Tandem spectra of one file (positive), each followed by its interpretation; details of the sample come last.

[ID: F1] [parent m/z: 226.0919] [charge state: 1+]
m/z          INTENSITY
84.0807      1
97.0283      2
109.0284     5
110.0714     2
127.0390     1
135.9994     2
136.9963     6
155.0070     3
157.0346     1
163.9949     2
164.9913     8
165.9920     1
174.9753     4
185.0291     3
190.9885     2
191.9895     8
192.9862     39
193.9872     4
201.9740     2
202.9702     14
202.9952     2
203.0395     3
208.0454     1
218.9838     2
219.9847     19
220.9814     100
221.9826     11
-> Tentative composition C7H16NO7+. This ion alone may not settle the call. Some main peaks are unassigned, so the spectrum may be mixed. Retention time: 13 s.

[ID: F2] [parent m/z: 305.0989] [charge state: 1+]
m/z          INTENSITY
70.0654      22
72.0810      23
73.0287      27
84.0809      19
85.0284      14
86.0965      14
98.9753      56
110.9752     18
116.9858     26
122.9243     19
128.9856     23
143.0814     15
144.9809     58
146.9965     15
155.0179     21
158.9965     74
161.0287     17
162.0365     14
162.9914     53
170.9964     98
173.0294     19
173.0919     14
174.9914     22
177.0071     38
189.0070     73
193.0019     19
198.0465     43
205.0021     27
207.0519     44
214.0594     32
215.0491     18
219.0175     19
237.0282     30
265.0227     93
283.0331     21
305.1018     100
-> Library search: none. No formula scored well. Low-mass fragments fit 173.0919 C7H13N2O3+, 143.0814 C6H11N2O2+, 86.0965 C5H12N+, 85.0284 C4H5O2+, 84.0809 C5H10N+, 73.0287 C3H5O2+, 72.0810 C4H10N+, 70.0654 C4H8N+. Commonly read as 84.0809 (lysine or pipecolate immonium), 70.0654 (proline immonium), though other structures fit. Retention time: 16 s.

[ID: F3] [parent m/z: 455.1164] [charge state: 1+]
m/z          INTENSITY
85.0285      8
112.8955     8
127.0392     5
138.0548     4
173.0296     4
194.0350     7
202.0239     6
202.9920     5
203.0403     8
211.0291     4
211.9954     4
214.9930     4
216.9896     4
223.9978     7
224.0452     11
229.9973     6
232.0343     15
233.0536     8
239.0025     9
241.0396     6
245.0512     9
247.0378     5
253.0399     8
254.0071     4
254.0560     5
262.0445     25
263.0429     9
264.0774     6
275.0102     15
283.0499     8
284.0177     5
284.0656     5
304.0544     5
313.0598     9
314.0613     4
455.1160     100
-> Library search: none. No formula scored well. Low-mass fragments fit 127.0392 C6H7O3+, 85.0285 C4H5O2+. Retention time: 17 s.

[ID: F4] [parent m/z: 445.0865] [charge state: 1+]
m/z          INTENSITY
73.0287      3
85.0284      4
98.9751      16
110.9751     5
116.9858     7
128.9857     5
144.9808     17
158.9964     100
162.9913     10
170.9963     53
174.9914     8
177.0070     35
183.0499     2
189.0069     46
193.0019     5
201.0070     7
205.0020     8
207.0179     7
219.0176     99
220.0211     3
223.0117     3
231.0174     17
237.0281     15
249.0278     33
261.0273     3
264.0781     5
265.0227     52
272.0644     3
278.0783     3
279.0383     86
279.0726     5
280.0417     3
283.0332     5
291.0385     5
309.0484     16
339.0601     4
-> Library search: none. Tentative formulas, best first: C11H27O14P2+ (100% of fragment height). Mass differences fit C6H12O6 to 265.0227. Retention time: 17 s.

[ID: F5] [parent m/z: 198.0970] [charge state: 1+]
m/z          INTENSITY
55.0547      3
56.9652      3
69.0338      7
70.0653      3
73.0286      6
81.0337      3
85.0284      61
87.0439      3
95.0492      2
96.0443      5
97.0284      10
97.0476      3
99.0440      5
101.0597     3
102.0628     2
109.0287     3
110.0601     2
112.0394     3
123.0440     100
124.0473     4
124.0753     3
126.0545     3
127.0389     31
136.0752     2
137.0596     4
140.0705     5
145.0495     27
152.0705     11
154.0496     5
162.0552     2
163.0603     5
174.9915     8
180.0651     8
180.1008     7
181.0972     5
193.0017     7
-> Tentative composition C6H16NO6+. Confidence 0.86. Retention time: 21 s.
Annotated peaks: 69.0338 C4H5O+; 73.0286 C3H5O2+; 85.0284 C4H5O2+; 96.0443 C5H6NO+; 97.0284 C5H5O2+; 99.0440 C5H7O2+; 127.0389 C6H7O3+; 145.0495 C6H9O4+; 163.0603 C6H11O5+

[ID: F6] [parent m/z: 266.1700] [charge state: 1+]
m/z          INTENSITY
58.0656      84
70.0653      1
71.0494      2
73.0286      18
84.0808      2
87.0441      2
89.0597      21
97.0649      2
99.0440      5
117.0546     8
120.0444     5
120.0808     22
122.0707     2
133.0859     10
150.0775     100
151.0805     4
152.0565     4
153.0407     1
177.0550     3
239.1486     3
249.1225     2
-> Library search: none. No formula scored well. Low-mass fragments fit 120.0808 C8H10N+, 117.0546 C5H9O3+, 89.0597 C4H9O2+, 73.0286 C3H5O2+, 58.0656 C3H8N+. Commonly read as 120.0808 (phenylalanine immonium), 89.0597 (polyethylene glycol unit), though other structures fit. Retention time: 30 s.

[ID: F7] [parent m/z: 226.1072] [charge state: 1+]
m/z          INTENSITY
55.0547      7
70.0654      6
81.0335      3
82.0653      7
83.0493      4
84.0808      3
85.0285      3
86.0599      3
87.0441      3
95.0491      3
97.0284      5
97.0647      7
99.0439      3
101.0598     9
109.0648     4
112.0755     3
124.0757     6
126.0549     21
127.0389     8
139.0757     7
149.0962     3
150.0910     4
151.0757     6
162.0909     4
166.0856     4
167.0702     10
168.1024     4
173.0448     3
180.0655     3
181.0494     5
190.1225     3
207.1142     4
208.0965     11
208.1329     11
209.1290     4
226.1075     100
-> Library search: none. No formula scored well. Mass differences fit H2O to 208.0965, C2H7N to 181.0494, C2H5NO2 to 151.0757, C5H7NO3 to 97.0647. Low-mass fragments fit 149.0962 C10H13O+, 87.0441 C4H7O2+, 86.0599 C4H8NO+, 85.0285 C4H5O2+, 84.0808 C5H10N+, 83.0493 C5H7O+, 82.0653 C5H8N+, 70.0654 C4H8N+, 55.0547 C4H7+. Commonly read as 84.0808 (lysine or pipecolate immonium), 70.0654 (proline immonium), though other structures fit. Retention time: 32 s.

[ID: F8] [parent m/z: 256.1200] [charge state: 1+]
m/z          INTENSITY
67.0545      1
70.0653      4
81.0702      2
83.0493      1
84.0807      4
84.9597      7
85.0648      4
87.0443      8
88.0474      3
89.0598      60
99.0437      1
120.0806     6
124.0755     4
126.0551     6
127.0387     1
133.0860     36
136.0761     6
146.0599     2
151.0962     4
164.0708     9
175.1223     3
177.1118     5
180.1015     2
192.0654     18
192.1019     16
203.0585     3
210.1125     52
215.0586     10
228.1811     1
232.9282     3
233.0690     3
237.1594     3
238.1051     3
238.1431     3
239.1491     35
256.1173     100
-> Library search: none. No formula scored well. Low-mass fragments fit 136.0761 C8H10NO+, 126.0551 C6H8NO2+, 120.0806 C8H10N+, 89.0598 C4H9O2+, 87.0443 C4H7O2+, 84.0807 C5H10N+, 70.0653 C4H8N+. Commonly read as 89.0598 (polyethylene glycol unit), though other structures fit. Retention time: 33 s.

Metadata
Source given for the study: environmental samples
Mass spectrometer: Q Exactive
Preparation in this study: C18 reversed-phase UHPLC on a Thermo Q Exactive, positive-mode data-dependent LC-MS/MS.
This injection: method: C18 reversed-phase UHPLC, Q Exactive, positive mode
Title: EMP 500 Metabolomics
